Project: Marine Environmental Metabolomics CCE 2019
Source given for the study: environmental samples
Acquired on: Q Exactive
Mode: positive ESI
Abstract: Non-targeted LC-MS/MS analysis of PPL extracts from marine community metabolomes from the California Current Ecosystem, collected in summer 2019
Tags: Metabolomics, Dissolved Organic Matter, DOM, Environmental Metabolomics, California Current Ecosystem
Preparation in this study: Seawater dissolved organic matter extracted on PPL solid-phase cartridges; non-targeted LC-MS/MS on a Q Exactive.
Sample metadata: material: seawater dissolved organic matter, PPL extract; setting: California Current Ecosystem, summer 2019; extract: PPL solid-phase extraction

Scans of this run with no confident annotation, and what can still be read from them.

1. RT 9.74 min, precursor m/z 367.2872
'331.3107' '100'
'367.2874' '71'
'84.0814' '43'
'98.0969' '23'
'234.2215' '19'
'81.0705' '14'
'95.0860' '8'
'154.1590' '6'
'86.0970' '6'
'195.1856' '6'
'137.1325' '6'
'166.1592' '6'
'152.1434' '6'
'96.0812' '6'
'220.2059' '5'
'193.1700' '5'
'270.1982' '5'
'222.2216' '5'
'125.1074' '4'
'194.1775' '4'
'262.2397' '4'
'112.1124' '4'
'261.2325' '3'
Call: Losses from the precursor: HCl to 331.3107. By mass alone: 166.1592 C11H20N+, 154.1590 C10H20N+, 152.1434 C10H18N+, 137.1325 C10H17+, 98.0969 C6H12N+, 96.0812 C6H10N+, 95.0860 C7H11+, 86.0970 C5H12N+, 84.0814 C5H10N+, 81.0705 C6H9+. Commonly read as 84.0814 (lysine or pipecolate immonium), though other structures fit.

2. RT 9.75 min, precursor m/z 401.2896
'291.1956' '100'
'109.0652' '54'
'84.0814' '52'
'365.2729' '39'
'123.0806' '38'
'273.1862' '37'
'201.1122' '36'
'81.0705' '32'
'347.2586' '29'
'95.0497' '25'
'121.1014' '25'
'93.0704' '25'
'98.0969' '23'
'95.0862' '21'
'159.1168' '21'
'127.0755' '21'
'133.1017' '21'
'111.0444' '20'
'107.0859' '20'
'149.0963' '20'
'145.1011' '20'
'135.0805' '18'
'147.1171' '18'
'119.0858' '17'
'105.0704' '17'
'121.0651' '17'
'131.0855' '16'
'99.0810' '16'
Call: Losses from the precursor: 3 H2O to 347.2586. By mass alone: 159.1168 C12H15+, 149.0963 C10H13O+, 147.1171 C11H15+, 135.0805 C9H11O+, 131.0855 C10H11+, 127.0755 C7H11O2+, 123.0806 C8H11O+, 121.0651 C8H9O+, 119.0858 C9H11+, 111.0444 C6H7O2+, 109.0652 C7H9O+, 107.0859 C8H11+, 105.0704 C8H9+, 99.0810 C6H11O+, 98.0969 C6H12N+, 95.0862 C7H11+, 95.0497 C6H7O+, 93.0704 C7H9+, 84.0814 C5H10N+, 81.0705 C6H9+. Commonly read as 84.0814 (lysine or pipecolate immonium), though other structures fit.

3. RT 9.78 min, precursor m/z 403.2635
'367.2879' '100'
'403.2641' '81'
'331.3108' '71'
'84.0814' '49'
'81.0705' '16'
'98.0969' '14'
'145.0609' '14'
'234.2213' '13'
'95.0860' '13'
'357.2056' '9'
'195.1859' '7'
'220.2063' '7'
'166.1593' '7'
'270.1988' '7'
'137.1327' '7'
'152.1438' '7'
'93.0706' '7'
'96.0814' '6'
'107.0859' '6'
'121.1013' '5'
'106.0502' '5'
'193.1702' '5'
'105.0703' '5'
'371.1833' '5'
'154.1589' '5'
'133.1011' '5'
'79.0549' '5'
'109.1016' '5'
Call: Losses from the precursor: HCl to 367.2879. By mass alone: 166.1593 C11H20N+, 152.1438 C10H18N+, 145.0609 C5H9N2O3+, 137.1327 C10H17+, 107.0859 C8H11+, 106.0502 C3H8NO3+, 105.0703 C8H9+, 98.0969 C6H12N+, 96.0814 C6H10N+, 95.0860 C7H11+, 93.0706 C7H9+, 84.0814 C5H10N+, 81.0705 C6H9+. Commonly read as 84.0814 (lysine or pipecolate immonium), though other structures fit.

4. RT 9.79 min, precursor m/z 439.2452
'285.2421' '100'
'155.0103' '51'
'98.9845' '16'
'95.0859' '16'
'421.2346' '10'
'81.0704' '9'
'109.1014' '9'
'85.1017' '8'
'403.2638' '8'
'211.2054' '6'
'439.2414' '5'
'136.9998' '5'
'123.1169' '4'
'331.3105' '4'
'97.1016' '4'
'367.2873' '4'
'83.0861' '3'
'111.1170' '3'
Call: Ion formula C20H40O8P+; adduct and structure open.

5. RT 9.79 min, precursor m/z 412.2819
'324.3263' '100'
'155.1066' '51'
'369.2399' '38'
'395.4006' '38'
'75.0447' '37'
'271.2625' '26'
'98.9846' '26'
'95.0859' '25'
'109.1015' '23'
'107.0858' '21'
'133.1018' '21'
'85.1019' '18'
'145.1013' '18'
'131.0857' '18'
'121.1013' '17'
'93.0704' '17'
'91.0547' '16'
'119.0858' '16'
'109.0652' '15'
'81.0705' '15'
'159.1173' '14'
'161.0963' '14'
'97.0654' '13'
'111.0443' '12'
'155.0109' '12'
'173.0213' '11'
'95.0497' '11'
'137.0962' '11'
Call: Ion formula C19H43NO6P+; adduct and structure open. Class: Glycerophospholipids. This scan alone may not settle the call. Estimated probability 0.96.
Annotated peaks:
- 75.0447 C3H7O2+
- 81.0705 C6H9+
- 85.1019 C6H13+
- 91.0547 C7H7+
- 93.0704 C7H9+
- 95.0497 C6H7O+
- 95.0859 C7H11+
- 97.0654 C6H9O+
- 98.9846 H4O4P+
- 107.0858 C8H11+
- 109.0652 C7H9O+
- 109.1015 C8H13+
- 111.0443 C6H7O2+
- 119.0858 C9H11+
- 131.0857 C10H11+
- 137.0962 C9H13O+
- 155.0109 C3H8O5P+
- 155.1066 C9H15O2+
- 159.1173 C12H15+
- 161.0963 C11H13O+
- 173.0213 C3H10O6P+
- 369.2399 C17H38O6P+ loss of C2H5N

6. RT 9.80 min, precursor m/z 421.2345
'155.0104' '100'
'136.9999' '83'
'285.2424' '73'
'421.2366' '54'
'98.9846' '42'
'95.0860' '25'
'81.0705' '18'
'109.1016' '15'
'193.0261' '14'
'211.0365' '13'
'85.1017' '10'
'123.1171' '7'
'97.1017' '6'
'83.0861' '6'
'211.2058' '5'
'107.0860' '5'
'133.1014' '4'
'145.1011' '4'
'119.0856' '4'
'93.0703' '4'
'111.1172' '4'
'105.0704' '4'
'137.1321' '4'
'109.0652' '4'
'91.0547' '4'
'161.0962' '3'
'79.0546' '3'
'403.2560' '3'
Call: Tentatively the lipid LPG 14:0 (C20H41O9P, [M+H-2H2O]+). Estimated probability 0.51.
Annotated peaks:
- 81.0705 C6H9+
- 83.0861 C6H11+
- 85.1017 C6H13+
- 95.0860 C7H11+
- 97.1017 C7H13+
- 98.9846 H4O4P+
- 107.0860 C8H11+
- 109.1016 C8H13+
- 119.0856 C9H11+
- 123.1171 C9H15+
- 136.9999 C3H6O4P+
- 155.0104 C3H8O5P+
- 193.0261 C6H10O5P+
- 211.0365 C6H12O6P+
- 211.2058 C14H27O+
- 285.2424 C17H33O3+
- 421.2366 C20H38O7P+ precursor

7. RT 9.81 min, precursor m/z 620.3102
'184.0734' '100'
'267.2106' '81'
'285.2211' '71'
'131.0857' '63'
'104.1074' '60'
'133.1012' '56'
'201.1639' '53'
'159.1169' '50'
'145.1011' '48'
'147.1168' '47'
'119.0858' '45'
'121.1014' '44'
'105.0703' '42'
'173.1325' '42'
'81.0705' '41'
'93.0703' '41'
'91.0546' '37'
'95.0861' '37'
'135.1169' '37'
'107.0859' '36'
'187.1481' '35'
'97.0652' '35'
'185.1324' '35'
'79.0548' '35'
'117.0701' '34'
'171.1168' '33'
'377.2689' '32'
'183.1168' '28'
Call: By mass alone: 173.1325 C13H17+, 171.1168 C13H15+, 159.1169 C12H15+, 147.1168 C11H15+, 135.1169 C10H15+, 131.0857 C10H11+, 119.0858 C9H11+, 117.0701 C9H9+, 107.0859 C8H11+, 105.0703 C8H9+, 104.1074 C5H14NO+, 97.0652 C6H9O+, 95.0861 C7H11+, 93.0703 C7H9+, 91.0546 C7H7+, 81.0705 C6H9+, 79.0548 C6H7+. Commonly read as 104.1074 (choline), 91.0546 (benzyl or tropylium), though other structures fit.

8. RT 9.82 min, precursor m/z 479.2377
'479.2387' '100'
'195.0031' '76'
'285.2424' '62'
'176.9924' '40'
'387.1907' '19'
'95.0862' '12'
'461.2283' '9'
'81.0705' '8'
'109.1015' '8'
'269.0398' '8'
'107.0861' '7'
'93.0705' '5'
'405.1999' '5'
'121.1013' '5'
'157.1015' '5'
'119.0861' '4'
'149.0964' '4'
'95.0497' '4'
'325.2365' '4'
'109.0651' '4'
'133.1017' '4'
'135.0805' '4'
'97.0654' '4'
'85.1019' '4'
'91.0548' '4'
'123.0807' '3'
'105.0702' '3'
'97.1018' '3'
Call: Ion C20H41NaO9P+, likely [M+Na]+ of C20H41O9P; structure open. Class: Glycerophospholipids. Estimated probability 0.98.
Annotated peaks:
- 81.0705 C6H9+
- 85.1019 C6H13+
- 91.0548 C7H7+
- 93.0705 C7H9+
- 95.0497 C6H7O+
- 95.0862 C7H11+
- 97.0654 C6H9O+
- 97.1018 C7H13+
- 105.0702 C8H9+
- 107.0861 C8H11+
- 109.0651 C7H9O+
- 109.1015 C8H13+
- 119.0861 C9H11+
- 123.0807 C8H11O+
- 135.0805 C9H11O+
- 149.0964 C10H13O+
- 157.1015 C12H13+
- 176.9924 C3H7NaO5P+
- 195.0031 C3H9NaO6P+
- 269.0398 C6H15NaO8P+
- 285.2424 C17H33O3+
- 325.2365 C17H34NaO4+
- 387.1907 C17H33NaO6P+ loss of C3H8O3
- 461.2283 C20H39NaO8P+ loss of H2O
- 479.2387 C20H41NaO9P+ precursor

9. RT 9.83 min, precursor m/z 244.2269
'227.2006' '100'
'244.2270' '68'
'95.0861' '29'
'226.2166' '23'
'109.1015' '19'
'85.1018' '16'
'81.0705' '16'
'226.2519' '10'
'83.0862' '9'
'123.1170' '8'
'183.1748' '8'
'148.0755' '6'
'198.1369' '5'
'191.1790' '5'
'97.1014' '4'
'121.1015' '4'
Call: [M+H]+ of C14H29NO2; probably N-lauroylethanolamine, CCCCCCCCCCCC(=O)NCCO or a near isomer. Class: Organonitrogen compounds. Estimated probability 0.71.
Annotated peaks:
- 81.0705 C6H9+
- 83.0862 C6H11+
- 85.1018 C6H13+
- 95.0861 C7H11+
- 97.1014 C7H13+
- 109.1015 C8H13+
- 123.1170 C9H15+
- 183.1748 C12H23O+ loss of C2H7NO
- 191.1790 C14H23+ loss of 2 H2O + NH3
- 226.2166 C14H28NO+ loss of H2O
- 227.2006 C14H27O2+ loss of NH3
- 244.2270 C14H30NO2+ precursor

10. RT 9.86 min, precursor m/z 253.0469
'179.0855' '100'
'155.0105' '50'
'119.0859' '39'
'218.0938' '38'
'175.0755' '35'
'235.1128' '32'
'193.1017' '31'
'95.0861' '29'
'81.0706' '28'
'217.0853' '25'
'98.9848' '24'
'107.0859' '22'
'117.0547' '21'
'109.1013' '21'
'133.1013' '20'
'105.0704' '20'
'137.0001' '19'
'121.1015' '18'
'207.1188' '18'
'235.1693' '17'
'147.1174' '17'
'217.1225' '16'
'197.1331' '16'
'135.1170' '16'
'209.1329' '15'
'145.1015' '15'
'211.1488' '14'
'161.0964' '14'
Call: By mass alone: 117.0547 C5H9O3+, 95.0861 C7H11+, 81.0706 C6H9+.

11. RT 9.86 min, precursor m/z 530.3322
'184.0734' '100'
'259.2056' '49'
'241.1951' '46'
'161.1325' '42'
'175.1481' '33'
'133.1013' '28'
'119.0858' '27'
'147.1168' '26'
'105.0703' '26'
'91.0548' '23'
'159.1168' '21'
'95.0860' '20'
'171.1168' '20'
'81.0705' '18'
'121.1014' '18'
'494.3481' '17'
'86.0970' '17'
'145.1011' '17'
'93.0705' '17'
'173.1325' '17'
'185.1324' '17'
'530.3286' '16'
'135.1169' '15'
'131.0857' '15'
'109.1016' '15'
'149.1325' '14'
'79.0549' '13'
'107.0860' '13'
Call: By mass alone: 173.1325 C13H17+, 171.1168 C13H15+, 161.1325 C12H17+, 159.1168 C12H15+, 149.1325 C11H17+, 147.1168 C11H15+, 135.1169 C10H15+, 131.0857 C10H11+, 119.0858 C9H11+, 109.1016 C8H13+, 107.0860 C8H11+, 105.0703 C8H9+, 95.0860 C7H11+, 93.0705 C7H9+, 91.0548 C7H7+, 86.0970 C5H12N+, 81.0705 C6H9+, 79.0549 C6H7+. Commonly read as 91.0548 (benzyl or tropylium), though other structures fit.

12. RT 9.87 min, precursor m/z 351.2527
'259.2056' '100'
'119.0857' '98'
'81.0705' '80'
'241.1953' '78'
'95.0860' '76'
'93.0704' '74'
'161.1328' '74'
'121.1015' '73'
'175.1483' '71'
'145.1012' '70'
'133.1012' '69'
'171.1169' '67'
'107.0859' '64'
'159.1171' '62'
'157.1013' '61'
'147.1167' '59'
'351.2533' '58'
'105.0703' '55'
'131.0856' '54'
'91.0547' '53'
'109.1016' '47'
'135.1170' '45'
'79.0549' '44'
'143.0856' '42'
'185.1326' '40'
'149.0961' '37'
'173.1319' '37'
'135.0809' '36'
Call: Tentatively the lipid MG 18:4 (C21H34O4, [M+H]+). Estimated probability 0.68.
Annotated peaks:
- 79.0549 C6H7+
- 81.0705 C6H9+
- 91.0547 C7H7+
- 93.0704 C7H9+
- 95.0860 C7H11+
- 105.0703 C8H9+
- 107.0859 C8H11+
- 109.1016 C8H13+
- 119.0857 C9H11+
- 131.0856 C10H11+
- 135.0809 C9H11O+
- 135.1170 C10H15+
- 143.0856 C11H11+
- 147.1167 C11H15+
- 149.0961 C10H13O+
- 157.1013 C12H13+
- 159.1171 C12H15+
- 161.1328 C12H17+
- 171.1169 C13H15+
- 175.1483 C13H19+
- 185.1326 C14H17+
- 241.1953 C18H25+
- 259.2056 C18H27O+ loss of C3H8O3
- 351.2533 C21H35O4+ precursor

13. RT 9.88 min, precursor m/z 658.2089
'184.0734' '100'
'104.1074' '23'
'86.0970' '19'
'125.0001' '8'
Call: By mass alone: 104.1074 C5H14NO+, 86.0970 C5H12N+. Commonly read as 104.1074 (choline), though other structures fit.

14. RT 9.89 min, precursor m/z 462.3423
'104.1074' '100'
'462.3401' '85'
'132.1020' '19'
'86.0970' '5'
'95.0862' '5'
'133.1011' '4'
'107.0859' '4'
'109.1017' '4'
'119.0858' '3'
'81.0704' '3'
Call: Candidate ion formulas, none certain: C24H48NO7+ (score 0.83, explains 93%). Assuming C24H48NO7+: fragment formulas: 107.0859 C8H11+, 95.0862 C7H11+.

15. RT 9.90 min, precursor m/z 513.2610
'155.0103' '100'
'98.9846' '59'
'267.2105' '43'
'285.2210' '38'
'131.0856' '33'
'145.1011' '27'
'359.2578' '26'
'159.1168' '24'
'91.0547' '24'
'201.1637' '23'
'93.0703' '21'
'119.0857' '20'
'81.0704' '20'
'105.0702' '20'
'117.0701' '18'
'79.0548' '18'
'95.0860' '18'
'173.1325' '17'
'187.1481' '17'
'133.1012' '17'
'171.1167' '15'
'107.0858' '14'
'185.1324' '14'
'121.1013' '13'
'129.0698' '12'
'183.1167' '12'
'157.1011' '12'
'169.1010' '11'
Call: Tentative composition C26H42O8P+. Estimated probability 0.78.
Annotated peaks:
- 79.0548 C6H7+
- 81.0704 C6H9+
- 91.0547 C7H7+
- 93.0703 C7H9+
- 95.0860 C7H11+
- 98.9846 H4O4P+
- 105.0702 C8H9+
- 107.0858 C8H11+
- 117.0701 C9H9+
- 119.0857 C9H11+
- 129.0698 C10H9+
- 131.0856 C10H11+
- 155.0103 C3H8O5P+
- 157.1011 C12H13+
- 159.1168 C12H15+
- 169.1010 C13H13+
- 171.1167 C13H15+
- 173.1325 C13H17+
- 183.1167 C14H15+
- 185.1324 C14H17+
- 187.1481 C14H19+
- 201.1637 C15H21+

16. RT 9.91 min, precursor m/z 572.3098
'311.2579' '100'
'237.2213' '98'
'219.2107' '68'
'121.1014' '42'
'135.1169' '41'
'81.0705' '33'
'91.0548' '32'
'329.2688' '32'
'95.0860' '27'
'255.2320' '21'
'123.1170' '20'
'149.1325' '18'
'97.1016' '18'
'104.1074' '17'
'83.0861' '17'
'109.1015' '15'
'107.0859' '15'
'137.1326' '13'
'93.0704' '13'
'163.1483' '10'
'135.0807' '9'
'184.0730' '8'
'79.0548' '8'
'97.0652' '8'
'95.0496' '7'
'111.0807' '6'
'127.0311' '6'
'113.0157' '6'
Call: Ion formula C25H50NO11S+; adduct and structure open. Class: Glycerolipids. Estimated probability 0.99.
Annotated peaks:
- 79.0548 C6H7+
- 81.0705 C6H9+
- 83.0861 C6H11+
- 91.0548 C7H7+
- 93.0704 C7H9+
- 95.0496 C6H7O+
- 95.0860 C7H11+
- 97.0652 C6H9O+
- 97.1016 C7H13+
- 107.0859 C8H11+
- 109.1015 C8H13+
- 111.0807 C7H11O+
- 123.1170 C9H15+
- 135.0807 C9H11O+
- 135.1169 C10H15+
- 137.1326 C10H17+
- 149.1325 C11H17+
- 163.1483 C12H19+
- 219.2107 C16H27+
- 237.2213 C16H29O+
- 255.2320 C16H31O2+
- 329.2688 C19H37O4+

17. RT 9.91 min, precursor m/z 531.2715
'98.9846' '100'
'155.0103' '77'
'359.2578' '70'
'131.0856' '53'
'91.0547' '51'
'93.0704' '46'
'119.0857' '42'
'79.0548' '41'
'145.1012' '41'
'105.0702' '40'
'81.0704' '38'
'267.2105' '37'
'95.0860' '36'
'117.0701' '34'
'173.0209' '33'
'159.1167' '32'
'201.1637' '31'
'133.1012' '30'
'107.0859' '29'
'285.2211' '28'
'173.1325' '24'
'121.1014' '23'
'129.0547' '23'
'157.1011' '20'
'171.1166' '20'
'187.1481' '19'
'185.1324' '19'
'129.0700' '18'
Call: Tentatively the lipid LPG 20:5 (C26H43O9P, [M+H]+). Estimated probability 0.59.
Annotated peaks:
- 79.0548 C6H7+
- 81.0704 C6H9+
- 91.0547 C7H7+
- 93.0704 C7H9+
- 95.0860 C7H11+
- 98.9846 H4O4P+
- 105.0702 C8H9+
- 107.0859 C8H11+
- 117.0701 C9H9+
- 119.0857 C9H11+
- 129.0547 C6H9O3+
- 129.0700 C10H9+
- 131.0856 C10H11+
- 155.0103 C3H8O5P+
- 157.1011 C12H13+
- 159.1167 C12H15+
- 171.1166 C13H15+
- 173.0209 C3H10O6P+
- 173.1325 C13H17+
- 185.1324 C14H17+
- 187.1481 C14H19+
- 201.1637 C15H21+
- 267.2105 C20H27+

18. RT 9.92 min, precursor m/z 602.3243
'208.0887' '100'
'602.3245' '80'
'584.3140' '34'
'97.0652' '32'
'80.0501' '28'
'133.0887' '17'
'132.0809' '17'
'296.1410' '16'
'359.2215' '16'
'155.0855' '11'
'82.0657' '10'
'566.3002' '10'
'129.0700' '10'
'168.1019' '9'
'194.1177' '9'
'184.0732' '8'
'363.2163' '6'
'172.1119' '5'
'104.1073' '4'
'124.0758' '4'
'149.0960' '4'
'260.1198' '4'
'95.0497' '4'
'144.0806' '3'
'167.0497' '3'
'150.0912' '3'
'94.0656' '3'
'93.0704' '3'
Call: By mass alone: 155.0855 C12H11+, 132.0809 C9H10N+, 129.0700 C10H9+, 97.0652 C6H9O+, 82.0657 C5H8N+, 80.0501 C5H6N+. Candidate ion formulas, none certain: C35H44N3O6+ (score 0.08, explains 93%).

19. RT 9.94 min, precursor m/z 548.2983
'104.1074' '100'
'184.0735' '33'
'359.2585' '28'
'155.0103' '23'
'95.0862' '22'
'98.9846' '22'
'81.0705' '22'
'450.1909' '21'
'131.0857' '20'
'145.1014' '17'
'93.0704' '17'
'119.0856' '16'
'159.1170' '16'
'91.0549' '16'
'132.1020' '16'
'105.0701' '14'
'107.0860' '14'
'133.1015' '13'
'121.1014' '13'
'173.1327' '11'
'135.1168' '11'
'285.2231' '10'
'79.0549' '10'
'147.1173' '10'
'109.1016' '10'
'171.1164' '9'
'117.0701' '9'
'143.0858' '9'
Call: Candidate ion formulas, none certain: C26H47NO9P+ (score 0.70, explains 100%); C28H47KNO7+ (score 0.09, explains 95%). Top candidate: [M+H]+ of C26H46NO9P. Assuming C26H47NO9P+: fragments: 450.1909 C19H33NO9P+, 359.2585 C23H35O3+, 285.2231 C20H29O+, 184.0735 C5H15NO4P+, 173.1327 C13H17+, 171.1164 C13H15+, 159.1170 C12H15+, 155.0103 C3H8O5P+, 147.1173 C11H15+, 143.0858 C11H11+, 135.1168 C10H15+, 132.1020 C6H14NO2+, 131.0857 C10H11+, 119.0856 C9H11+, 117.0701 C9H9+, 109.1016 C8H13+, 107.0860 C8H11+, 105.0701 C8H9+, 104.1074 C5H14NO+, 98.9846 H4O4P+, 95.0862 C7H11+, 93.0704 C7H9+, 91.0549 C7H7+, 81.0705 C6H9+, 79.0549 C6H7+.
